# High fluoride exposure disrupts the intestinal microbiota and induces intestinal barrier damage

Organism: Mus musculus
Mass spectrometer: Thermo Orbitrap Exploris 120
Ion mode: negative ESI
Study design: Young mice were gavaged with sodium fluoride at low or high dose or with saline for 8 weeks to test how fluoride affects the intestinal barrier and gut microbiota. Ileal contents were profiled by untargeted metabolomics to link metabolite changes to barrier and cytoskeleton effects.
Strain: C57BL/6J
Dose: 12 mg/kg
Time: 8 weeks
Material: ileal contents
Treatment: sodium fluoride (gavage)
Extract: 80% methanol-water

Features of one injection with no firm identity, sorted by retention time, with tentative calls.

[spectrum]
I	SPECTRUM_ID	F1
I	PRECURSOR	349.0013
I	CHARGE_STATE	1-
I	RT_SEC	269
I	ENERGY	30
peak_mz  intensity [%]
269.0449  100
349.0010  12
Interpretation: Precursor loses SO3 to 269.0449. C15H9O8S-; most likely C15H10O8S as [M-H]-. No structure assigned. This scan alone may not settle the call.

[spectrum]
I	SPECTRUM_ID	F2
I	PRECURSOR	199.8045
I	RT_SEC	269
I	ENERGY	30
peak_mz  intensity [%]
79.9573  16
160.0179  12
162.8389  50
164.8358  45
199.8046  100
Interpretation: Likely inorganic or metal-containing ion.

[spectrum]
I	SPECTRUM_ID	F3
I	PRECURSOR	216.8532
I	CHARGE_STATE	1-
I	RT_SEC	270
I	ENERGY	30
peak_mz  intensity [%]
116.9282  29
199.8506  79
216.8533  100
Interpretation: Likely inorganic or metal-containing ion.

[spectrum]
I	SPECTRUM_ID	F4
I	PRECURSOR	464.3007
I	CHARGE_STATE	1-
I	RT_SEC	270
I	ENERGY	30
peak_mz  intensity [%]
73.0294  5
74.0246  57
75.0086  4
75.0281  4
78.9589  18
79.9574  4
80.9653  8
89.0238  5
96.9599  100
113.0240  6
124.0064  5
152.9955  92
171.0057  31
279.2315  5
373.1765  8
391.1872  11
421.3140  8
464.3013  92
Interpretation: Tentative composition C26H42NO6-. This scan alone may not settle the call. Some main peaks are unassigned, so the spectrum may be mixed.

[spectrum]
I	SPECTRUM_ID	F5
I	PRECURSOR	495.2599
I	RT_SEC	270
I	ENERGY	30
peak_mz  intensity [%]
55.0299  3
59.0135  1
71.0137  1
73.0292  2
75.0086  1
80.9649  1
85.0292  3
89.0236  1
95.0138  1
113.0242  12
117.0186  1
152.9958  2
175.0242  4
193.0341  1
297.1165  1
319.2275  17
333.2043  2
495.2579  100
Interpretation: Precursor loses C6H8O6 to 319.2275. Tentative composition C26H39O9-. Another ion of the same compound would help confirm this.

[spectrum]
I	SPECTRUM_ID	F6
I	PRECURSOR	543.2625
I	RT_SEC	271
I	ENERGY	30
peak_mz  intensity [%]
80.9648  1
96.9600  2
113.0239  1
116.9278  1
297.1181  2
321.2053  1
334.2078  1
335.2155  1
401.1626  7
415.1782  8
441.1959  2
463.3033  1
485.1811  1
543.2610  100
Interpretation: C27H43O9S-; most likely C27H44O9S as [M-H]-. No structure assigned. This scan alone may not settle the call.

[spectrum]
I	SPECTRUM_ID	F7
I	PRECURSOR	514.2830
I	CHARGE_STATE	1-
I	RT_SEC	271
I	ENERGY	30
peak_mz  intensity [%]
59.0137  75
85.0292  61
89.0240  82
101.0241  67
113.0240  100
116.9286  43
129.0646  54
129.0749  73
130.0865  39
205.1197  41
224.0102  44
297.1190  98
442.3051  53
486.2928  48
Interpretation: Tentative composition C26H44NO7S-. This scan alone may not settle the call.

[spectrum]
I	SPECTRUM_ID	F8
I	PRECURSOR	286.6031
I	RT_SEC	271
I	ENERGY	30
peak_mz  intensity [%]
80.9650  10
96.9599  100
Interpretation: Likely inorganic or metal-containing ion.

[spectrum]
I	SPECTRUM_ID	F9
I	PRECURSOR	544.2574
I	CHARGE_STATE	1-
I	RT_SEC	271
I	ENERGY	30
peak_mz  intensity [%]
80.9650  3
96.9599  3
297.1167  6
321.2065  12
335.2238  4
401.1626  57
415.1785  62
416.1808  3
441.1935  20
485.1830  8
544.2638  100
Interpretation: Precursor loses C3H9N to 485.1830. Tentative formulas, best first: C26H42NO9S- (score 0.86, explains 81%).

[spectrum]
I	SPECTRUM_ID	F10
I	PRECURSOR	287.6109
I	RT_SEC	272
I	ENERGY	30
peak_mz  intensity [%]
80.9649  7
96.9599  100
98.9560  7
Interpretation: Likely inorganic or metal-containing ion.

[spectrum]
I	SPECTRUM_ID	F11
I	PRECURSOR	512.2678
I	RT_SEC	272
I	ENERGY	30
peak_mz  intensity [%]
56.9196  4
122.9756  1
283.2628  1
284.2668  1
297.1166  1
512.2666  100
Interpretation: Tentative composition C26H42NO7S-. May be an in-source fragment.

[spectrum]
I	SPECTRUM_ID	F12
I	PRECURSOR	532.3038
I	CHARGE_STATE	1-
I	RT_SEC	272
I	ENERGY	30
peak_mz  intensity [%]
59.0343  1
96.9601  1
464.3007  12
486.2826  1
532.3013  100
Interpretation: Tentative composition C27H47ClNO7-. Another ion of the same compound would help confirm this.

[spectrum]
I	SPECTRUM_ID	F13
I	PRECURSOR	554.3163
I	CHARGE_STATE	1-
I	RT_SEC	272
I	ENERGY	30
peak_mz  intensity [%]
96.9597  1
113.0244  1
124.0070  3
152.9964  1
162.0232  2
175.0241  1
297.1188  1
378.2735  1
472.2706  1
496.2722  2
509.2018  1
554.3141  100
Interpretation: C29H48NO7S-; most likely C29H49NO7S as [M-H]-. No structure assigned. This scan alone may not settle the call.

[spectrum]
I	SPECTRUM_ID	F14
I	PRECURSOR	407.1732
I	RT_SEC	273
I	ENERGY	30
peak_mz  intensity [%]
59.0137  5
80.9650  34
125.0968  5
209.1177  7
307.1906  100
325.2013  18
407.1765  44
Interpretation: C18H31O8S-; most likely C18H32O8S as [M-H]-. No structure assigned.

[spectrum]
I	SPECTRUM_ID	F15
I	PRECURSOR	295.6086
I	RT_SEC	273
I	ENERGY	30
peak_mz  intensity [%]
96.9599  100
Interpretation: Likely inorganic or metal-containing ion.
